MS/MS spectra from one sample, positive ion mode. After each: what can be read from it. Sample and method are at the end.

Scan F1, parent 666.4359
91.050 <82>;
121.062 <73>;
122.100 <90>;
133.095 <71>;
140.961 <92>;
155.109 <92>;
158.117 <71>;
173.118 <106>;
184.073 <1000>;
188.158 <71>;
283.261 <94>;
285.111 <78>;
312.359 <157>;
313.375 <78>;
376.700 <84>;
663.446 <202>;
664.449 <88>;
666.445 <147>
Ion C33H65NO10P+, likely [M+H]+ of C33H64NO10P; structure open. This scan alone may not settle the call. Retention 444 s.
Fragment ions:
184.073 C5H15NO4P+
173.118 C9H17O3+
158.117 C8H16NO2+

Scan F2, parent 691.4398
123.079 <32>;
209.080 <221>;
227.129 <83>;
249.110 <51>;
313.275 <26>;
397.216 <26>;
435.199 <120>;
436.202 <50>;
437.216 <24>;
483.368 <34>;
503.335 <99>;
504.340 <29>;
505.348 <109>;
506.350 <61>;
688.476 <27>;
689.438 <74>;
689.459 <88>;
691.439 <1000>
Best ion formula, uncertain: C37H64NaO10+. Retention 484 s.
Fragment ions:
691.439 C37H64NaO10+ (precursor)
505.348 C28H50NaO6+ (C9H14O4 lost)
435.199 C21H32NaO8+
313.275 C19H37O3+
249.110 C12H18NaO4+
227.129 C12H19O4+
209.080 C9H14NaO4+
123.079 C6H12NaO+

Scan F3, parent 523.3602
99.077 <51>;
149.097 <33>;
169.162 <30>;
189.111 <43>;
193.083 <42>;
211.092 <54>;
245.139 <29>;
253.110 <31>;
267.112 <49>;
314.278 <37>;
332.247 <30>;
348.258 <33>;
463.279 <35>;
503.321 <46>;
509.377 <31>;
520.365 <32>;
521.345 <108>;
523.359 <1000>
Ion formula C28H52NaO7+; adduct and structure open. This scan alone may not settle the call. Retention 465 s.

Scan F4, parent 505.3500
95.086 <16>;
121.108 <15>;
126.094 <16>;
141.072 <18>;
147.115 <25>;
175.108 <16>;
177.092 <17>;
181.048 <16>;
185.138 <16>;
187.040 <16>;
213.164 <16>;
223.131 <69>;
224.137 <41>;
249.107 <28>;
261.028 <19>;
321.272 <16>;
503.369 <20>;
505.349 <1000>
Best ion formula, uncertain: C28H50NaO6+. This scan alone may not settle the call. Retention 478 s.

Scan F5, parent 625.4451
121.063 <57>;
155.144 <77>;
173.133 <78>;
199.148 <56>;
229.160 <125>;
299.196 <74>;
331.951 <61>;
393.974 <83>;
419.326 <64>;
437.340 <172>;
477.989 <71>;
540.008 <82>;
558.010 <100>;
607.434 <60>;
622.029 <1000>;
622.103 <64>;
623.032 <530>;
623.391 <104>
Fragments with one fitting formula: 173.133 C13H17+, 155.144 C10H19O+. Retention 429 s.

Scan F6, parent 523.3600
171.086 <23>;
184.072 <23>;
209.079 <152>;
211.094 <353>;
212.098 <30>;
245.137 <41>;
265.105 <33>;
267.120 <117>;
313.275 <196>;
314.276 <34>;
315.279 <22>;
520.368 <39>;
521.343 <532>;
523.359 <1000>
Ion formula C28H52NaO7+; adduct and structure open. Likely class: Glycerolipids. Retention 460 s.
Fragment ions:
523.359 C28H52NaO7+ (precursor)
313.275 C19H37O3+
267.120 C12H20NaO5+
265.105 C12H18NaO5+
211.094 C9H16NaO4+
209.079 C9H14NaO4+

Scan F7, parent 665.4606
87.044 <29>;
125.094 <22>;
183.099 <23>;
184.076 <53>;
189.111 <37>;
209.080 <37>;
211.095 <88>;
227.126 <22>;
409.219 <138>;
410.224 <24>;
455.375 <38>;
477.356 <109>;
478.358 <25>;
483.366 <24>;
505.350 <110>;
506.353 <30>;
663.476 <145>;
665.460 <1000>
Fragments with one fitting formula: 87.044 C4H7O2+. Retention 490 s.

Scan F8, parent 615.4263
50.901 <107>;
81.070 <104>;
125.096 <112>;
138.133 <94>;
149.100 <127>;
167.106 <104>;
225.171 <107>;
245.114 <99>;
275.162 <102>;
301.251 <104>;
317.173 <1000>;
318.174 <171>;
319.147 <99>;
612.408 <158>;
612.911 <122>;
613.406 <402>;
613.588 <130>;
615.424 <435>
Best ion formula, uncertain: C37H59O7+. Retention 446 s.

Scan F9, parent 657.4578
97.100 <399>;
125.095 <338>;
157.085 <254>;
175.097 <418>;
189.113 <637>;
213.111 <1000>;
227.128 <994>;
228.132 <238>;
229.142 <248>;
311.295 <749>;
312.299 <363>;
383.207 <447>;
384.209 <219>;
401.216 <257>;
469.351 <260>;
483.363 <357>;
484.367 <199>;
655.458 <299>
Best ion formula, uncertain: C36H65O10+. Retention 482 s.
Fragment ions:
469.351 C27H49O6+ (C9H16O4 lost)
401.216 C20H33O8+
383.207 C20H31O7+
311.295 C20H39O2+
229.142 C12H21O4+
227.128 C12H19O4+
213.111 C11H17O4+
189.113 C9H17O4+
175.097 C8H15O4+
125.095 C8H13O+
97.100 C7H13+

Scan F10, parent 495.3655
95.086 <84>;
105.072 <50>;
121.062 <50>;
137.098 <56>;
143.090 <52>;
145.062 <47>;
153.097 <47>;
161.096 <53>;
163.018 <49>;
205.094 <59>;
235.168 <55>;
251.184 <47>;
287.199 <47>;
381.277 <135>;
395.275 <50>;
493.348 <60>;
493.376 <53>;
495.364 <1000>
Best ion formula, uncertain: C27H52NaO6+. This ion alone may not settle the call. Retention 466 s.

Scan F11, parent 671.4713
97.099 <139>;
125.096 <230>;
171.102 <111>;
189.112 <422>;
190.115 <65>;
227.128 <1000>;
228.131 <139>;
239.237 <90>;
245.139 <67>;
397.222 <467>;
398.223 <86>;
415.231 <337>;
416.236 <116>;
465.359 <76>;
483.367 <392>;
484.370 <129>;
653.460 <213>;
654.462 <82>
Best ion formula, uncertain: C37H67O10+. Retention 488 s.
Fragment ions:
653.460 C37H65O9+ (H2O lost)
483.367 C28H51O6+ (C9H16O4 lost)
465.359 C28H49O5+
415.231 C21H35O8+
397.222 C21H33O7+
245.139 C12H21O5+
239.237 C16H31O+
227.128 C12H19O4+
189.112 C9H17O4+
171.102 C9H15O3+
125.096 C8H13O+

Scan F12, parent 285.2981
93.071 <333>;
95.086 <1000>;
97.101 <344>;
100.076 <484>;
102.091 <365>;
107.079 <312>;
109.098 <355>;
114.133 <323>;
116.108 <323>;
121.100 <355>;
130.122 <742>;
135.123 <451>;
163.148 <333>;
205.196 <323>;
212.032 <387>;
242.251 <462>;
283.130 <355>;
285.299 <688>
Unknown. Retention 463 s.

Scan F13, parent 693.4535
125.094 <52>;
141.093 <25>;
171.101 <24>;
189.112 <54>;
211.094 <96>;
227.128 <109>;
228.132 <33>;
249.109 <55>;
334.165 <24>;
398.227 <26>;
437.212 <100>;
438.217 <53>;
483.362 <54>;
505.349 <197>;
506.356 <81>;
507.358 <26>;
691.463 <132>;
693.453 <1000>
Best ion formula, uncertain: C37H66NaO10+. Retention 490 s.
Fragment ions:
693.453 C37H66NaO10+ (precursor)
505.349 C28H50NaO6+ (C9H16O4 lost)
249.109 C12H18NaO4+
227.128 C12H19O4+
211.094 C9H16NaO4+
189.112 C9H17O4+
171.101 C9H15O3+
125.094 C6H14NaO+

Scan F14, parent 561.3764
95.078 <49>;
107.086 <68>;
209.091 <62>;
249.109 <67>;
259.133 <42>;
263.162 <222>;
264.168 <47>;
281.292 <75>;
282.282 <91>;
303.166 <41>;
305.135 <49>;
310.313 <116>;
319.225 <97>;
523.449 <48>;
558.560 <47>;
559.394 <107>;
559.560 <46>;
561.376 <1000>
Best ion formula, uncertain: C31H54NaO7+. This scan alone may not settle the call. Retention 482 s.

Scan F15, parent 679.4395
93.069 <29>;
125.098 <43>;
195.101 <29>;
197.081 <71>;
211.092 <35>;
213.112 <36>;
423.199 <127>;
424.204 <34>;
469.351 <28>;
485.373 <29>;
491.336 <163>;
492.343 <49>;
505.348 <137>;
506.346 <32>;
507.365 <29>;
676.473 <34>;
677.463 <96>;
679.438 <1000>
Best ion formula, uncertain: C36H64NaO10+. Retention 480 s.
Fragment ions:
679.438 C36H64NaO10+ (precursor)
507.365 C28H52NaO6+ (C8H12O4 lost)
505.348 C28H50NaO6+ (C8H14O4 lost)
423.199 C20H32NaO8+
213.112 C11H17O4+
197.081 C10H13O4+
195.101 C11H15O3+
93.069 C7H9+

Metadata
Organism: Homo sapiens
Instrument: maXis
Study design: Skin swab metabolomics from transplant recipients on immunosuppressant therapy. Swabs were taken from face, hand and axilla at two visits (clinic ). The design supports comparing body sites within the same subjects.
Sample: material: hand skin swab; method: reverse phase C18, ESI positive, maXis Impact HD; clinical group: transplant recipients, chronic illness; time: lab visit; treatment: immunosuppressant therapy after organ transplant; side: Right; extract: methanol 100%
Data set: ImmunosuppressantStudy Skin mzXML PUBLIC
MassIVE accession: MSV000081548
